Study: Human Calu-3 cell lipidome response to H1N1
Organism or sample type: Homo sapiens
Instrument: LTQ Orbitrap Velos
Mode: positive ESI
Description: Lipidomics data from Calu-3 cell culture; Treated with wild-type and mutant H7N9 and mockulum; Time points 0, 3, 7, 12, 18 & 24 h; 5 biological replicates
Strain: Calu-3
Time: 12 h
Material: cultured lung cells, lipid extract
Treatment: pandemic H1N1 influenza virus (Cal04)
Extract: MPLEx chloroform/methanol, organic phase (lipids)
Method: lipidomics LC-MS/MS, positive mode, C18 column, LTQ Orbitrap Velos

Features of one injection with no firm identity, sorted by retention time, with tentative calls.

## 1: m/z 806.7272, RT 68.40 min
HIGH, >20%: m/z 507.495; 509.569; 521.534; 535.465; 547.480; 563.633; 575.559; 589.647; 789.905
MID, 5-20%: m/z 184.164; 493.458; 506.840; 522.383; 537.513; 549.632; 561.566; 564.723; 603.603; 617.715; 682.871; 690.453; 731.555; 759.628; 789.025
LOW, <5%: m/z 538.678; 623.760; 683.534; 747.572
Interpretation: Ion formula C50H96NO6+; adduct and structure open. A better scan would help confirm this.

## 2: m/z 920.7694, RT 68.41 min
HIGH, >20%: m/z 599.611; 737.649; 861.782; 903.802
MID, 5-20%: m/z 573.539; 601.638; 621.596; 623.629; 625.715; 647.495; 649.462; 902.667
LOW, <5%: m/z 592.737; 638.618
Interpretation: Best ion formula, uncertain: C59H102NO6+.

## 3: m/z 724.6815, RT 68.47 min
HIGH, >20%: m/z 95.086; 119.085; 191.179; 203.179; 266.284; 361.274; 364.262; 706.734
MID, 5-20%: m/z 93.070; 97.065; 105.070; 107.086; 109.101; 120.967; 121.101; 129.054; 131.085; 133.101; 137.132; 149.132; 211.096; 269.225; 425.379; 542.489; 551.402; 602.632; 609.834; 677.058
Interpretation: Formula candidates: C45H90NO5+ 0.77. The first would be C45H86O5 as [M+NH4]+. Under C45H90NO5+: assigned ions: 361.274 C23H37O3+, 269.225 C20H29+, 266.284 C18H36N+, 211.096 C11H15O4+, 203.179 C15H23+, 191.179 C14H23+, 149.132 C11H17+, 137.132 C10H17+, 133.101 C10H13+, 131.085 C10H11+, 129.054 C6H9O3+, 121.101 C9H13+, 119.085 C9H11+, 109.101 C8H13+, 107.086 C8H11+, 105.070 C8H9+, 97.065 C6H9O+, 95.086 C7H11+, 93.070 C7H9+.

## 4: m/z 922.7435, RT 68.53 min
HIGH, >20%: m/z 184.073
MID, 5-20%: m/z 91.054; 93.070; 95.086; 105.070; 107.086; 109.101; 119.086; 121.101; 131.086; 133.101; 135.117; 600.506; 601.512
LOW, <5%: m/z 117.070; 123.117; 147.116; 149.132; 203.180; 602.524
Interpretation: Low-mass fragments fit 135.117 C10H15+, 133.101 C10H13+, 131.086 C10H11+, 121.101 C9H13+, 119.086 C9H11+, 109.101 C8H13+, 107.086 C8H11+, 105.070 C8H9+, 95.086 C7H11+, 93.070 C7H9+, 91.054 C7H7+.

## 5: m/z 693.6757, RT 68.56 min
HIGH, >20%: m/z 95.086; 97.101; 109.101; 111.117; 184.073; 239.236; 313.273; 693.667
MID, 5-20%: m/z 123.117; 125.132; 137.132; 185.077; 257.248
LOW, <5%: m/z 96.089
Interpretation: Low-mass fragments fit 137.132 C10H17+, 125.132 C9H17+, 123.117 C9H15+, 111.117 C8H15+, 109.101 C8H13+, 97.101 C7H13+, 95.086 C7H11+.

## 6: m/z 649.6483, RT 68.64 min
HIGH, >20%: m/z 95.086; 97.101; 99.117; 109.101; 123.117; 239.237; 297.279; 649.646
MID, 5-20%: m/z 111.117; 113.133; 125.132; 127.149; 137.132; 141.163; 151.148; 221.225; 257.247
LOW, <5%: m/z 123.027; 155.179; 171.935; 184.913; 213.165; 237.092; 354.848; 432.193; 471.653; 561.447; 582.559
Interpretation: Formula candidates: C43H85O3+ 0.77. The first would be C43H84O3 as [M+H]+. Under C43H85O3+: peaks explained: 297.279 C19H37O2+, 257.247 C16H33O2+, 239.237 C16H31O+, 221.225 C16H29+, 155.179 C11H23+, 151.148 C11H19+, 141.163 C10H21+, 137.132 C10H17+, 127.149 C9H19+, 125.132 C9H17+, 123.117 C9H15+, 113.133 C8H17+, 111.117 C8H15+, 109.101 C8H13+, 99.117 C7H15+, 97.101 C7H13+, 95.086 C7H11+.

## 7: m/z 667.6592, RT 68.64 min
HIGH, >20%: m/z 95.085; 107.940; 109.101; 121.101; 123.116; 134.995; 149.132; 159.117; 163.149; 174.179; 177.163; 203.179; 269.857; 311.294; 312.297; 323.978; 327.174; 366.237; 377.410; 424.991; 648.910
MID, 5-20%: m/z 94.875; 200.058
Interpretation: Low-mass fragments fit 163.149 C12H19+, 159.117 C12H15+, 149.132 C11H17+, 123.116 C9H15+, 121.101 C9H13+, 109.101 C8H13+, 95.085 C7H11+.

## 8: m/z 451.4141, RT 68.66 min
HIGH, >20%: m/z 97.101; 111.117; 451.414
MID, 5-20%: m/z 95.086; 109.101; 123.117; 125.132; 127.112; 135.117
LOW, <5%: m/z 121.101
Interpretation: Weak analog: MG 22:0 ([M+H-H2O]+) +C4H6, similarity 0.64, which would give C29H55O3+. Formula candidates: C29H55O3+ 0.83. Under C29H55O3+: peaks explained: 135.117 C10H15+, 127.112 C8H15O+, 125.132 C9H17+, 123.117 C9H15+, 121.101 C9H13+, 111.117 C8H15+, 109.101 C8H13+, 97.101 C7H13+, 95.086 C7H11+.

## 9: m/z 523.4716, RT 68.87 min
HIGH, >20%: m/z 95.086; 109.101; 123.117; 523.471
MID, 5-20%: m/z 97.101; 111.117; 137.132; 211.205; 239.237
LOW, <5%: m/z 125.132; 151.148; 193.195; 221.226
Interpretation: Best ion formula, uncertain: C33H63O4+.
Assigned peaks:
  95.086 = C7H11+
  97.101 = C7H13+
  109.101 = C8H13+
  111.117 = C8H15+
  123.117 = C9H15+
  125.132 = C9H17+
  137.132 = C10H17+
  151.148 = C11H19+
  193.195 = C14H25+
  211.205 = C14H27O+
  221.226 = C16H29+
  239.237 = C16H31O+
  523.471 = precursor

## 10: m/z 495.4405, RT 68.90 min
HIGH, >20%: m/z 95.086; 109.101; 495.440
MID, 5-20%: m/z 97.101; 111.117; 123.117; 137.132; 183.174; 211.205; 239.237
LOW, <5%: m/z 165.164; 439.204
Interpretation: Best ion formula, uncertain: C31H59O4+.
Assigned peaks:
  95.086 = C7H11+
  97.101 = C7H13+
  109.101 = C8H13+
  111.117 = C8H15+
  123.117 = C9H15+
  137.132 = C10H17+
  165.164 = C12H21+
  183.174 = C12H23O+
  211.205 = C14H27O+
  239.237 = C16H31O+
  495.440 = precursor

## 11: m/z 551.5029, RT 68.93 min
HIGH, >20%: m/z 95.086; 97.101; 109.101; 123.117
MID, 5-20%: m/z 93.070; 96.089; 107.086; 110.104; 111.117; 121.101; 122.104; 135.117; 136.120; 137.132; 239.237; 551.496
LOW, <5%: m/z 98.104; 124.120; 149.132; 151.148
Interpretation: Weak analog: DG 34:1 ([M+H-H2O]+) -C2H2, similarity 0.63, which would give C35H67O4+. Formula candidates: C35H67O4+ 0.55. Under C35H67O4+: main product ions: 239.237 C16H31O+, 151.148 C11H19+, 149.132 C11H17+, 137.132 C10H17+, 135.117 C10H15+, 123.117 C9H15+, 121.101 C9H13+, 111.117 C8H15+, 109.101 C8H13+, 107.086 C8H11+, 97.101 C7H13+, 95.086 C7H11+, 93.070 C7H9+.

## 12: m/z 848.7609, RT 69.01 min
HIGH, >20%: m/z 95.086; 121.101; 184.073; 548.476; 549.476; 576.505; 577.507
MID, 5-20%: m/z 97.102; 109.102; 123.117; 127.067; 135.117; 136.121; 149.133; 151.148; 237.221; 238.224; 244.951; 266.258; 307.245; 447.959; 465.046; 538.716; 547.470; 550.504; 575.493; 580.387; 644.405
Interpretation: Low-mass fragments fit 151.148 C11H19+, 149.133 C11H17+, 135.117 C10H15+, 123.117 C9H15+, 121.101 C9H13+, 109.102 C8H13+, 97.102 C7H13+, 95.086 C7H11+.

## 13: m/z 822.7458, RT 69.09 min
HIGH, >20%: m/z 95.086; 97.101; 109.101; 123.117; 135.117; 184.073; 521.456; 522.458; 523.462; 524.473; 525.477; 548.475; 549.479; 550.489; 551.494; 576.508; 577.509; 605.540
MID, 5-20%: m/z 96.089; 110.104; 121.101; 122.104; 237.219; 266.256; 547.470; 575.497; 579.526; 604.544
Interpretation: Low-mass fragments fit 135.117 C10H15+, 123.117 C9H15+, 121.101 C9H13+, 109.101 C8H13+, 97.101 C7H13+, 95.086 C7H11+.

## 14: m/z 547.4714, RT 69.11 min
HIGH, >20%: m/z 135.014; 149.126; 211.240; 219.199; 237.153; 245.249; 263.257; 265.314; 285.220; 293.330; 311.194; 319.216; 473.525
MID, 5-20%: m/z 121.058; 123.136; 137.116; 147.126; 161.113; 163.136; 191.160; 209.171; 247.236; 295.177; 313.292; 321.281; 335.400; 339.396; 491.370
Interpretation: Ion formula C35H63O4+; adduct and structure open. A better scan would help confirm this.

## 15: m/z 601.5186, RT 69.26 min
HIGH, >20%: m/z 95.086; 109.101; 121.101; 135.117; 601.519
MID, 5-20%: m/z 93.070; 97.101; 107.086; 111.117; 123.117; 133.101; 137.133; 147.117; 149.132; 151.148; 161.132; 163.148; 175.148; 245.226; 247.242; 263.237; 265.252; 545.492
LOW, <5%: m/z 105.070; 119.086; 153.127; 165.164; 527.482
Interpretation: C39H69O4+; most likely C39H70O5 as [M+H-H2O]+. No structure assigned. (p = 0.85).
Assigned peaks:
  93.070 = C7H9+
  95.086 = C7H11+
  97.101 = C7H13+
  105.070 = C8H9+
  107.086 = C8H11+
  109.101 = C8H13+
  111.117 = C8H15+
  119.086 = C9H11+
  121.101 = C9H13+
  123.117 = C9H15+
  133.101 = C10H13+
  135.117 = C10H15+
  137.133 = C10H17+
  147.117 = C11H15+
  149.132 = C11H17+
  151.148 = C11H19+
  153.127 = C10H17O+
  161.132 = C12H17+
  163.148 = C12H19+
  165.164 = C12H21+
  175.148 = C13H19+
  245.226 = C18H29+
  247.242 = C18H31+
  263.237 = C18H31O+
  265.252 = C18H33O+
  527.482 = C36H63O2+
  545.492 = C36H65O3+
  601.519 = precursor
